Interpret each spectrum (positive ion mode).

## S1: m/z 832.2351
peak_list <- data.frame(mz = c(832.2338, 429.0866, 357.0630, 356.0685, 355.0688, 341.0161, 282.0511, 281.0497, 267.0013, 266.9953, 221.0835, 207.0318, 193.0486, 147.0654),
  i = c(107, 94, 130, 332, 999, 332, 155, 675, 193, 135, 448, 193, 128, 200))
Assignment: Small ions: 147.0654 C6H11O4+. RT = 19.4 min Collision energy 15.

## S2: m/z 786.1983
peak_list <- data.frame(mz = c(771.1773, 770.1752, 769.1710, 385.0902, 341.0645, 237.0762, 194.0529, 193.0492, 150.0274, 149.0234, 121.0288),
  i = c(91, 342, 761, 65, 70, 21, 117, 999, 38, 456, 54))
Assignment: [M+NH4]+ of C40H32O16; best candidate, uncertain: O=C1OCCOC(=O)c2ccc(cc2)C(=O)OCCOC(=O)c2ccc(cc2)C(=O)OCCOC(=O)c2ccc(cc2)C(=O)OCCOC(=O)c2ccc1cc2. RT = 19.5 min Collision energy 15.
Candidates for C40H32O16 [M+NH4]+, with the chance of each: 53% O=C1OCCOC(=O)c2ccc(cc2)C(=O)OCCOC(=O)c2ccc(cc2)C(=O)OCCOC(=O)c2ccc(cc2)C(=O)OCCOC(=O)c2ccc1cc2; 47% not listed
Peak assignments: 121.0288: C7H5O2+

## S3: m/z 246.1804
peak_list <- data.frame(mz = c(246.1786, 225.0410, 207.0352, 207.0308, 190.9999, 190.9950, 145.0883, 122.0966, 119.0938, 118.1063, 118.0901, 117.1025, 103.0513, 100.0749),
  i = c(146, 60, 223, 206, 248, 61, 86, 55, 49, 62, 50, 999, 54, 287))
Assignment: Small ions: 117.1025 C5H13N2O+. RT = 19.5 min Collision energy 15.

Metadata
Acquired on: Waters SYNAPT G2-S
